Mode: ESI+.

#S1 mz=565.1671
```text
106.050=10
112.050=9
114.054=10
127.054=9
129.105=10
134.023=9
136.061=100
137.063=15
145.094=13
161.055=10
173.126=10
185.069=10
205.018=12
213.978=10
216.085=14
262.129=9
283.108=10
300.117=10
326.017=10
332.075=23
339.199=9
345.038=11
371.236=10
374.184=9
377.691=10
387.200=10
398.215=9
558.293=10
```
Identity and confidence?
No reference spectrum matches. No confident formula. By mass alone: 127.054 C10H7+, 114.054 C5H8NO2+, 106.050 C3H8NO3+. tR 185 s.

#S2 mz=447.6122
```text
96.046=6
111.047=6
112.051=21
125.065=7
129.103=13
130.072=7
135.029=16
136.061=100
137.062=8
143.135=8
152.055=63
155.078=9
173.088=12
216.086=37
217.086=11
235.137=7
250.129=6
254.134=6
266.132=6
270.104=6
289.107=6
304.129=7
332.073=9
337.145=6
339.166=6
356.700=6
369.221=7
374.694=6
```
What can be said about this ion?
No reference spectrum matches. No confident formula. By mass alone: 129.103 C6H13N2O+. tR 188 s.

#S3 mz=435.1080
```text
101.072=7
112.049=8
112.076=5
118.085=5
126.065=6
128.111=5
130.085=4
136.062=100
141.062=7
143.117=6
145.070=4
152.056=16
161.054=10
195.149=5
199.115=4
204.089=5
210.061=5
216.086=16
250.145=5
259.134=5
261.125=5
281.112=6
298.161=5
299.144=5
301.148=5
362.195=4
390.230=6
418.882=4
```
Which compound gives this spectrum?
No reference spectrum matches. No confident formula. By mass alone: 118.085 C5H12NO2+, 112.076 C6H10NO+, 112.049 C4H6N3O+. tR 191 s.

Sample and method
Species: Homo sapiens
MS platform: maXis
Treatment: culture in medium at set pH
Material: cystic fibrosis sputum
Dose: pH 6.5
Clinical group: cystic fibrosis
Dataset: WinCF pH Experiment Dec 2015
